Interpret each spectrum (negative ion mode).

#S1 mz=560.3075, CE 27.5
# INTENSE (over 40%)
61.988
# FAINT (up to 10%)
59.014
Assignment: Ion formula probably C27H46NO11-. (p = 0.52).

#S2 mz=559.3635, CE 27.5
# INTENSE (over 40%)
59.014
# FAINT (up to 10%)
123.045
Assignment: Ion formula probably C33H51O7-. (p = 0.87).
Peaks: 59.014 C2H3O2-

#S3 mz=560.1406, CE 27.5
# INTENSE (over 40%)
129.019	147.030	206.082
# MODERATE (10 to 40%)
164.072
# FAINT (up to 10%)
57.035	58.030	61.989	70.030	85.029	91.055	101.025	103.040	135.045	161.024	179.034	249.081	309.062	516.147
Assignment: Ion formula probably C26H26NO13-. (p = 0.66).
Peaks: 58.030 C2H4NO- | 85.029 C4H5O2- | 101.025 C4H5O3- | 103.040 C4H7O3- | 129.019 C5H5O4- | 147.030 C5H7O5- | 164.072 C9H10NO2- | 206.082 C11H12NO3- | 309.062 C14H13O8-

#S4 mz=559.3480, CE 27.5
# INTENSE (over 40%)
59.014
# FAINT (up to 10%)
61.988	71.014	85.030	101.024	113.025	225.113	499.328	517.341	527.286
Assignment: Fragments with one fitting formula: 59.014 C2H3O2-. Candidate ion formulas, none certain: C29H51O10- 0.69.

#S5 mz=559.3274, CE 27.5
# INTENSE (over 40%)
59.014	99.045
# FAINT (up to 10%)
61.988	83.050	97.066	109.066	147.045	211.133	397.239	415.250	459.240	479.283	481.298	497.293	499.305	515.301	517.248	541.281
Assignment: Likely formula C32H48O8 ([M-H]-, ion C32H47O8-). (p = 0.71).
Chance of each structure for C32H48O8 [M-H]-: Dihydrocucurbitacin b, CC(=O)OC(C)(C)CCC(=O)C(C)(O)C1C(O)CC2(C)C3CC=C4C(CC(O)C(=O)C4(C)C)C3(C)C(=O)CC12C, p=20% | Cucurbitacin c, CC(=O)OC(C)(C)C=CC(=O)C(C)(O)C1C(O)CC2(C)C3CC=C4C(CCC(O)C4(C)C)C3(CO)C(=O)CC12C, p=4% | not listed, p=76%
Peaks: 59.014 C2H3O2- | 99.045 C5H7O2- | 397.239 C25H33O4-

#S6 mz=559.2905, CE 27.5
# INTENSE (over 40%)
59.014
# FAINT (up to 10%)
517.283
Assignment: Ion formula probably C31H43O9-. (p = 0.52).
Peaks: 59.014 C2H3O2-

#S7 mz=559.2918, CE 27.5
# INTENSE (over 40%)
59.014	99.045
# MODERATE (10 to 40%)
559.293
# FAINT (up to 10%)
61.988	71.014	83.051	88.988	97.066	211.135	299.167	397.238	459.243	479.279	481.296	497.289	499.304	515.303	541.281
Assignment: Ion formula probably C31H43O9-. (p = 0.89).
Peaks: 59.014 C2H3O2- | 99.045 C5H7O2- | 541.281 C31H41O8- loss of H2O | 559.293 C31H43O9- (precursor)

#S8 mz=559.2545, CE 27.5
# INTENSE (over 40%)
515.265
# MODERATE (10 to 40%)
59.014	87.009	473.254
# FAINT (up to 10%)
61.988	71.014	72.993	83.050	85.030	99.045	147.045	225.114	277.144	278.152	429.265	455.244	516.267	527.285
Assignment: Likely formula C30H40O10 ([M-H]-, ion C30H39O10-). (p = 0.82).
Peaks: 59.014 C2H3O2- | 72.993 C2HO3- | 87.009 C3H3O3- | 99.045 C5H7O2- | 515.265 C29H39O8- loss of CO2

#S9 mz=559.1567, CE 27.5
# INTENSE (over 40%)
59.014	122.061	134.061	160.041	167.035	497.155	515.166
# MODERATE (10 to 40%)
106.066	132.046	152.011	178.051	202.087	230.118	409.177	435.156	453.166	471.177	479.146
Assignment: Fragments with one fitting formula: 132.046 C8H6NO-, 122.061 C7H8NO-, 106.066 C7H8N-, 59.014 C2H3O2-.

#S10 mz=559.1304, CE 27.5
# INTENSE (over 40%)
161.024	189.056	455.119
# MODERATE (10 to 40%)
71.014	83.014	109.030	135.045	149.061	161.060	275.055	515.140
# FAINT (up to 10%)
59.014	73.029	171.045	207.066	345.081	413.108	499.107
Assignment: Ion formula probably C23H27O16-. (p = 0.82).
Peaks: 59.014 C2H3O2- | 71.014 C3H3O2- | 73.029 C3H5O2- | 83.014 C4H3O2- | 109.030 C6H5O2- | 135.045 C8H7O2- | 149.061 C9H9O2- | 161.024 C9H5O3- | 161.060 C10H9O2- | 171.045 C11H7O2- | 189.056 C11H9O3- | 207.066 C11H11O4-

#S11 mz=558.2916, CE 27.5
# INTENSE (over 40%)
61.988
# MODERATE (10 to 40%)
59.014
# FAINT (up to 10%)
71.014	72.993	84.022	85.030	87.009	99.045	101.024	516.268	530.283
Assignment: Candidate ion formulas, none certain: C27H44NO11- 0.89. Assuming C27H44NO11-: peaks explained: 87.009 C3H3O3-, 59.014 C2H3O2-.

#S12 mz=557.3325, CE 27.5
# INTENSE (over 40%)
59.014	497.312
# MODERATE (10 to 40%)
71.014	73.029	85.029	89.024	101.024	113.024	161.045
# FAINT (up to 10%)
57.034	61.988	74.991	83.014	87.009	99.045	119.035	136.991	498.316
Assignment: Losses from the precursor: C2H4O2 to 497.312. Candidate ion formulas, none certain: C29H49O10- 0.83. Assuming C29H49O10-: assigned ions: 497.312 C27H45O8-, 161.045 C6H9O5-, 119.035 C4H7O4-, 113.024 C5H5O3-, 101.024 C4H5O3-, 89.024 C3H5O3-, 85.029 C4H5O2-, 83.014 C4H3O2-, 73.029 C3H5O2-, 71.014 C3H3O2-, 59.014 C2H3O2-.

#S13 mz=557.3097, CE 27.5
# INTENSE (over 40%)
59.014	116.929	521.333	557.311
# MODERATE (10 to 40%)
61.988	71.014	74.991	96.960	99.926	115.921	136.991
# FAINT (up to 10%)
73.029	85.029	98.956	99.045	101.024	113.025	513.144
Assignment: Fragments with one fitting formula: 113.025 C5H5O3-, 101.024 C4H5O3-, 99.045 C5H7O2-, 73.029 C3H5O2-, 71.014 C3H3O2-, 59.014 C2H3O2-.

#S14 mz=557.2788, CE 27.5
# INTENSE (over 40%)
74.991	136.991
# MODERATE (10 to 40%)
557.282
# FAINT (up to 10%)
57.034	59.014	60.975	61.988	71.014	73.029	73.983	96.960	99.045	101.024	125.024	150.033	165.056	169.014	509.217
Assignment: Candidate ion formulas, none certain: C28H45O9S- 0.87. Assuming C28H45O9S-: main product ions: 136.991 C3H5O4S-, 74.991 C2H3OS-, 59.014 C2H3O2-.

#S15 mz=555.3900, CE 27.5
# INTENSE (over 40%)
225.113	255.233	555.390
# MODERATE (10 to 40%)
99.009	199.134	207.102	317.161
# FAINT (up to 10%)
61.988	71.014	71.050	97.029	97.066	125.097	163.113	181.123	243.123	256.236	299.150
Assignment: Ion formula probably C31H55O8-.
Peaks: 71.050 C4H7O- | 99.009 C4H3O3- | 125.097 C8H13O- | 163.113 C11H15O- | 181.123 C11H17O2- | 199.134 C11H19O3- | 207.102 C12H15O3- | 225.113 C12H17O4- | 255.233 C16H31O2- | 299.150 C15H23O6- | 317.161 C15H25O7- | 555.390 C31H55O8- (precursor)

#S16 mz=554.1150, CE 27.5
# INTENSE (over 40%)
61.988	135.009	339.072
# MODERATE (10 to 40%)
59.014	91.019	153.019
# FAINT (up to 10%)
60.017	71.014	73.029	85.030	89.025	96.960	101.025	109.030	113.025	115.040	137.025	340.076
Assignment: Fragments with one fitting formula: 109.030 C6H5O2-, 59.014 C2H3O2-.

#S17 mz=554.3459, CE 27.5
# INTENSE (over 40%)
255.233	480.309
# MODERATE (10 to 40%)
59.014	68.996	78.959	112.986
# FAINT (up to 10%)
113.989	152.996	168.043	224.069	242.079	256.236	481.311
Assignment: Probably LPC 16:0, C24H50NO7P, as [M+CH3COO]-. (p = 0.74).
Peaks: 59.014 C2H3O2- | 78.959 O3P- | 224.069 C7H15NO5P- | 255.233 C16H31O2- | 480.309 C23H47NO7P- loss of C3H6O2

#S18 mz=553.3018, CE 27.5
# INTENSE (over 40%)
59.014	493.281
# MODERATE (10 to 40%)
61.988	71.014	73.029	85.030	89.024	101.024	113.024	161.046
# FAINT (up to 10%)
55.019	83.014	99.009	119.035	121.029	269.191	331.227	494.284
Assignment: Ion formula probably C29H45O10-. (p = 0.51).
Peaks: 59.014 C2H3O2- | 71.014 C3H3O2- | 73.029 C3H5O2- | 83.014 C4H3O2- | 85.030 C4H5O2- | 89.024 C3H5O3- | 101.024 C4H5O3- | 113.024 C5H5O3- | 119.035 C4H7O4- | 161.046 C6H9O5- | 493.281 C27H41O8- loss of C2H4O2

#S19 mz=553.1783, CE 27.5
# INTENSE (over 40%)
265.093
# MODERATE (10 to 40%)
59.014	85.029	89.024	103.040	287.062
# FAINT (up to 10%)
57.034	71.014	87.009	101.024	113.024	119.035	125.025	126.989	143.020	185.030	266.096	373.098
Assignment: Ion formula probably C22H33O16-. (p = 0.81).
Peaks: 59.014 C2H3O2- | 71.014 C3H3O2- | 85.029 C4H5O2- | 89.024 C3H5O3- | 101.024 C4H5O3- | 103.040 C4H7O3- | 113.024 C5H5O3- | 119.035 C4H7O4- | 143.020 C2H7O7- | 265.093 C10H17O8- | 287.062 C8H15O11-

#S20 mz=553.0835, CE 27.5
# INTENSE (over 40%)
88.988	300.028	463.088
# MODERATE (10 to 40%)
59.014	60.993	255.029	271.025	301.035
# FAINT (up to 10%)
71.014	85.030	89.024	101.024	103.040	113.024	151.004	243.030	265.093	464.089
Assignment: Likely formula C23H22O16 ([M-H]-, ion C23H21O16-). (p = 0.73).
Peaks: 59.014 C2H3O2- | 60.993 CHO3- | 71.014 C3H3O2- | 85.030 C4H5O2- | 88.988 C2HO4- | 89.024 C3H5O3- | 101.024 C4H5O3- | 103.040 C4H7O3- | 243.030 C13H7O5- | 300.028 C15H8O7-• | 463.088 C21H19O12- loss of C2H2O4

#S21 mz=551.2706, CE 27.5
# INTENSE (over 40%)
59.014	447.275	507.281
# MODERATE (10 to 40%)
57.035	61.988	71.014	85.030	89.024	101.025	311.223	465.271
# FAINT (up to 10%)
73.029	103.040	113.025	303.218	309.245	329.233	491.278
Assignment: Composition C25H43O13-; not identified further.

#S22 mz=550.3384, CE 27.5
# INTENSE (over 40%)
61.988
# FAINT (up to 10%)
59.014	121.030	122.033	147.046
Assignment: Candidate ion formulas, none certain: C30H48NO8- 0.87.

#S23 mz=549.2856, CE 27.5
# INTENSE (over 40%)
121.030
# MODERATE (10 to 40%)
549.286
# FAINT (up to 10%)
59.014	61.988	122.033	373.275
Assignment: Likely formula C33H42O7 ([M-H]-, ion C33H41O7-). (p = 0.88).
Peaks: 121.030 C7H5O2- | 549.286 C33H41O7- (precursor)

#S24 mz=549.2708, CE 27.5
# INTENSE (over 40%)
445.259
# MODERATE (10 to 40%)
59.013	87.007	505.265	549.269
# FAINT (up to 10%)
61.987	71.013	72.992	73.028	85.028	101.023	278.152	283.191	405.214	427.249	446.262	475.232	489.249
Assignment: Likely formula C29H42O10 ([M-H]-, ion C29H41O10-). (p = 0.75).
Peaks: 405.214 C19H33O9- | 427.249 C26H35O5- | 445.259 C26H37O6- | 489.249 C27H37O8- loss of C2H4O2 | 549.269 C29H41O10- (precursor)

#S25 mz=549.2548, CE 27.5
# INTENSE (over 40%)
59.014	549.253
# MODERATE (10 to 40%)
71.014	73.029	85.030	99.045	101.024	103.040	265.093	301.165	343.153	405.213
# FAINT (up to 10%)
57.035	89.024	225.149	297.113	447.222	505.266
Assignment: Losses from the precursor: CO2 to 505.266, C12H20O10 to 225.149. Fragments with one fitting formula: 103.040 C4H7O3-, 101.024 C4H5O3-, 99.045 C5H7O2-, 89.024 C3H5O3-, 85.030 C4H5O2-, 73.029 C3H5O2-, 71.014 C3H3O2-, 59.014 C2H3O2-, 57.035 C3H5O-. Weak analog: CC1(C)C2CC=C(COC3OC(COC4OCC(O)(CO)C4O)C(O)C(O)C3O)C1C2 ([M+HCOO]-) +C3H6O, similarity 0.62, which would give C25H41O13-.

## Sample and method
Organism listed for the study: Melia azedarach
Mass spectrometer: Q Exactive
Data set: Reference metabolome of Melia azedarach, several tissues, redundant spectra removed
